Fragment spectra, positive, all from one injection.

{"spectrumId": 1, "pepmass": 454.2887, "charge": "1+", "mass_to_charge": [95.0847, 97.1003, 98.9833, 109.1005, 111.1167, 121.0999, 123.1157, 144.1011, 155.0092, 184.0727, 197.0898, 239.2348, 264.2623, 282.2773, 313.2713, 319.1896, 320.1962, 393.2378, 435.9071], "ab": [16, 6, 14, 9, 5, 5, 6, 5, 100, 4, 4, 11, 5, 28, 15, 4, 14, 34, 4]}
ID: Probably LPE 16:0, C21H44NO7P, as [M+H]+. Confidence 0.78. Elutes at 21.4 min.
Peaks: m/z 95.0847 C7H11+; m/z 97.1003 C7H13+; m/z 98.9833 H4O4P+; m/z 109.1005 C8H13+; m/z 111.1167 C8H15+; m/z 121.0999 C9H13+; m/z 123.1157 C9H15+; m/z 144.1011 C7H14NO2+; m/z 155.0092 C3H8O5P+; m/z 184.0727 C5H15NO4P+; m/z 239.2348 C16H31O+; m/z 282.2773 C18H36NO+ (C3H9O6P lost); m/z 313.2713 C19H37O3+ (C2H8NO4P lost); m/z 320.1962 C15H31NO4P+ (C6H14O3 lost); m/z 393.2378 C19H38O6P+ (C2H7NO lost)

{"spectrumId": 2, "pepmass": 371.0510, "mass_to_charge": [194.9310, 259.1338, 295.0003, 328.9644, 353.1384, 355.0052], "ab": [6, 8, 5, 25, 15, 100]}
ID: Reads as metal adduct ion. A better scan would help confirm this. Confidence 0.76. Elutes at 21.5 min.

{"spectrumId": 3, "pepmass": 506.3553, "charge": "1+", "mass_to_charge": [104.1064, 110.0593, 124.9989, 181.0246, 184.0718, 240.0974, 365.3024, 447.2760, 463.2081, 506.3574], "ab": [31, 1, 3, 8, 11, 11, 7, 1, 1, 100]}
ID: Ion C26H53NO6P+, likely [M+H]+ of C26H52NO6P; structure open. Class: Glycerophospholipids. Confidence 0.98. Elutes at 21.6 min.
Peaks: m/z 104.1064 C5H14NO+; m/z 110.0593 C6H8NO+; m/z 124.9989 C2H6O4P+; m/z 181.0246 C5H10O5P+; m/z 184.0718 C5H15NO4P+; m/z 240.0974 C8H19NO5P+; m/z 365.3024 C23H41O3+ (C3H12NO3P lost); m/z 506.3574 C26H53NO6P+ precursor

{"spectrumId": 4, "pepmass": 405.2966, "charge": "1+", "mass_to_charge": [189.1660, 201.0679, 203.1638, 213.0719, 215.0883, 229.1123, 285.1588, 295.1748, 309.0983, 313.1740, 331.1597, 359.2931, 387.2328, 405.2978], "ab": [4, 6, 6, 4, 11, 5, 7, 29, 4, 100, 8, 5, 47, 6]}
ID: Composition C25H41O4+; not identified further. A better scan would help confirm this. Some main peaks are unassigned, so the spectrum may be mixed. Elutes at 21.7 min.

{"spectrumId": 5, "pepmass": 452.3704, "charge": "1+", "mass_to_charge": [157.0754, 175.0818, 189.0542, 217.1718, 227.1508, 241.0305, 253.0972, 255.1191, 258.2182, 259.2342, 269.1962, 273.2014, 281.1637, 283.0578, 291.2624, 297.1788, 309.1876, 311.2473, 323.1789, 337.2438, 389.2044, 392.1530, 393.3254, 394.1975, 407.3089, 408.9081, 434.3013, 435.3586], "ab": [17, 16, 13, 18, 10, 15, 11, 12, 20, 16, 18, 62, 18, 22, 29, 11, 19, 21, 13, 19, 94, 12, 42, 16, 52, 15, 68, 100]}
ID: Composition C27H50NO4+; not identified further. A better scan would help confirm this. Elutes at 21.7 min.

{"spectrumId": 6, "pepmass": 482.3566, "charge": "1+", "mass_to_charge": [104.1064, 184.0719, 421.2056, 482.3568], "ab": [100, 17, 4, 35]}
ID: Probably LPC O-16:0, C24H52NO6P, as [M+H]+. Confidence 0.83. Elutes at 21.8 min.
Peaks: m/z 104.1064 C5H14NO+; m/z 184.0719 C5H15NO4P+; m/z 482.3568 C24H53NO6P+ precursor

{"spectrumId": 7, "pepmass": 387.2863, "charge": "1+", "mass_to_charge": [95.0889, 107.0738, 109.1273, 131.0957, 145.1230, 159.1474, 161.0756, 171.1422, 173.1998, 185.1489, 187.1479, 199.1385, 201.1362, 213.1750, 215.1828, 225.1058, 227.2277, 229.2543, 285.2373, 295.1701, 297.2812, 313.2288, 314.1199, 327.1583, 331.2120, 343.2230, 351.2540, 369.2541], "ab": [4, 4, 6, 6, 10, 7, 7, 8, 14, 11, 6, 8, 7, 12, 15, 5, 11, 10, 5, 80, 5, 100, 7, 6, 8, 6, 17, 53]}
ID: Composition C25H39O3+; not identified further. A better scan would help confirm this. Some main peaks are unassigned, so the spectrum may be mixed. Elutes at 21.8 min.

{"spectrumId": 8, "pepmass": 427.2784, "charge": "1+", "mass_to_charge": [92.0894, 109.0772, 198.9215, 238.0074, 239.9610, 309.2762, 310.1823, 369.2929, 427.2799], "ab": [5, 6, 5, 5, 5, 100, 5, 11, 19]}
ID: Tentatively the lipid MG 22:5 (C25H40O4, [M+Na]+). Another ion of the same compound would help confirm this. Confidence 0.64. Elutes at 21.8 min.
Peaks: m/z 309.2762 C20H37O2+ (C5H3NaO2 lost); m/z 427.2799 C25H40NaO4+ precursor

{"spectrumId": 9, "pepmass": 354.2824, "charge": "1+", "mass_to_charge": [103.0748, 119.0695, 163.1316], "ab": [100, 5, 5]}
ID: Ion formula probably C17H40NO6+. Class: Organooxygen compounds. Confidence 0.68. Elutes at 22.0 min.
Peaks: m/z 103.0748 C5H11O2+; m/z 119.0695 C5H11O3+; m/z 163.1316 C8H19O3+ (C9H21NO3 lost)
Ranked candidates for C17H36O6 [M+NH4]+: 31% CCCCOCCOCCOCOCCOCCOCCCC; 69% other

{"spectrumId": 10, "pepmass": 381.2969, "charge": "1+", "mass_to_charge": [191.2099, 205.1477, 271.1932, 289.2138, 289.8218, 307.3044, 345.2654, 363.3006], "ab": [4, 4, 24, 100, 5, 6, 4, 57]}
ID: Composition C23H41O4+; not identified further. A better scan would help confirm this. Some main peaks are unassigned, so the spectrum may be mixed. Elutes at 22.8 min.

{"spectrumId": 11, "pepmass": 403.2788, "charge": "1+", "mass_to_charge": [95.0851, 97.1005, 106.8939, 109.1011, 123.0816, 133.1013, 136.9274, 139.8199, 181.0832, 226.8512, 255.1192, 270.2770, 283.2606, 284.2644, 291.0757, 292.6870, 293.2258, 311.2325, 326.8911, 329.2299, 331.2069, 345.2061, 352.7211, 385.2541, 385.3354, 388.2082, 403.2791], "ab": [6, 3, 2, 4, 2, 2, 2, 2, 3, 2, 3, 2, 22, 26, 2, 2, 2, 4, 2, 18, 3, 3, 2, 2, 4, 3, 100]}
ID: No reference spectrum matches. No confident formula. By mass alone: 109.1011 C8H13+, 97.1005 C7H13+, 95.0851 C7H11+. Elutes at 22.9 min.

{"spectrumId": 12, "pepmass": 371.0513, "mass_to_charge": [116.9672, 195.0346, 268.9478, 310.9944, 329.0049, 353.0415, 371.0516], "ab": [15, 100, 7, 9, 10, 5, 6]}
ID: Reads as metal adduct ion. Confidence 0.78. Elutes at 23.1 min.

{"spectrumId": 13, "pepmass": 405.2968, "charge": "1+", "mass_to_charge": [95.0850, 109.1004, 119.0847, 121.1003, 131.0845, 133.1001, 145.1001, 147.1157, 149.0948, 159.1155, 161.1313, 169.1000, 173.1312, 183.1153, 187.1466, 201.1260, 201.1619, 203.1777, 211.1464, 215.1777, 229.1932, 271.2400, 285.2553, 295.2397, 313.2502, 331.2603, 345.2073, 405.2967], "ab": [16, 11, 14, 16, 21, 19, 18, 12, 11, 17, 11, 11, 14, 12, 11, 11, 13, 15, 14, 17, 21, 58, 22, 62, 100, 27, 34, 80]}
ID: Ion C25H41O4+, likely [M+H]+ of C25H40O4; structure open. Confidence 0.88. Elutes at 23.1 min.
Peaks: m/z 95.0850 C7H11+; m/z 109.1004 C8H13+; m/z 119.0847 C9H11+; m/z 121.1003 C9H13+; m/z 131.0845 C10H11+; m/z 133.1001 C10H13+; m/z 145.1001 C11H13+; m/z 147.1157 C11H15+; m/z 149.0948 C10H13O+; m/z 159.1155 C12H15+; m/z 161.1313 C12H17+; m/z 169.1000 C13H13+; m/z 173.1312 C13H17+; m/z 183.1153 C14H15+; m/z 187.1466 C14H19+; m/z 201.1260 C14H17O+; m/z 201.1619 C15H21+; m/z 203.1777 C15H23+; m/z 211.1464 C16H19+ (C9H22O4 lost); m/z 215.1777 C16H23+ (C9H18O4 lost); m/z 229.1932 C17H25+ (C8H16O4 lost); m/z 271.2400 C20H31+ (C5H10O4 lost); m/z 285.2553 C21H33+ (C4H8O4 lost); m/z 295.2397 C22H31+ (C3H10O4 lost); m/z 313.2502 C22H33O+ (C3H8O3 lost); m/z 331.2603 C22H35O2+ (C3H6O2 lost); m/z 405.2967 C25H41O4+ precursor

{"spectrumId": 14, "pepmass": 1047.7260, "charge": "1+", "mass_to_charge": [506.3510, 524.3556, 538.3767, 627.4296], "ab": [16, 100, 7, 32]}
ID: Composition C52H109N2O14P2+; not identified further. A better scan would help confirm this. Some main peaks are unassigned, so the spectrum may be mixed. Elutes at 23.3 min.

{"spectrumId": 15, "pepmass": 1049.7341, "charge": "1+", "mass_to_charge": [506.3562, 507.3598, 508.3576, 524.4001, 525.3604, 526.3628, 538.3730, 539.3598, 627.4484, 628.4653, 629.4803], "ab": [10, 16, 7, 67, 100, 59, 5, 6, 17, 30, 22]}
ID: Ion formula probably C52H109N2O14P2+. The selected precursor is its M+2 isotope peak. Elutes at 23.3 min.

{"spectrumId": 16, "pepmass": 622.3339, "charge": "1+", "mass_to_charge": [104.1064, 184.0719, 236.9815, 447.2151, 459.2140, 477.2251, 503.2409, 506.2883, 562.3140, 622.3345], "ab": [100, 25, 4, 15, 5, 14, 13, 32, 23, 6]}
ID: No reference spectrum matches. No confident formula. Precursor loses C2H4O2 to 562.3140. By mass alone: 104.1064 C5H14NO+. Often a marker: 104.1064 (choline); isomers are possible. Elutes at 23.6 min.

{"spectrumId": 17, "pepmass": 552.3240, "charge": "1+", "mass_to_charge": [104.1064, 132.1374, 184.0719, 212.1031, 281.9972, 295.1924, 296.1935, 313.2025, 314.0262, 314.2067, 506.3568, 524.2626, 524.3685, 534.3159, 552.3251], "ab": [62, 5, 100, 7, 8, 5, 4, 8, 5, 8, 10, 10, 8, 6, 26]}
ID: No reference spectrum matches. Ranked ion formulas (unconfirmed): C28H46N3O8+ (75% of fragment height). By mass alone: 104.1064 C5H14NO+. Often a marker: 104.1064 (choline); isomers are possible. Elutes at 23.7 min.

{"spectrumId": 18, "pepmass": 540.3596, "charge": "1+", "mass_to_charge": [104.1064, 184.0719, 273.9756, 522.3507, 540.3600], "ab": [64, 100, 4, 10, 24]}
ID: Ion C26H55NO8P+, likely [M+H]+ of C26H54NO8P; structure open. Class: Glycerophospholipids. Confidence 0.88. Elutes at 23.7 min.
Peaks: m/z 104.1064 C5H14NO+; m/z 184.0719 C5H15NO4P+; m/z 522.3507 C26H53NO7P+ (H2O lost); m/z 540.3600 C26H55NO8P+ precursor

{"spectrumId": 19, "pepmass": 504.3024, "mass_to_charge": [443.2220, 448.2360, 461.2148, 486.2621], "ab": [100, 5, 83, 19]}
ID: Composition C23H48NNaO7P+; not identified further. A better scan would help confirm this. Some main peaks are unassigned, so the spectrum may be mixed. Elutes at 23.8 min.

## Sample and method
Organism: Mus musculus
Method: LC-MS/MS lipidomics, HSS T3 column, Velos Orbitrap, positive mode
Material: lung
Strain: C57BL/6J
Project: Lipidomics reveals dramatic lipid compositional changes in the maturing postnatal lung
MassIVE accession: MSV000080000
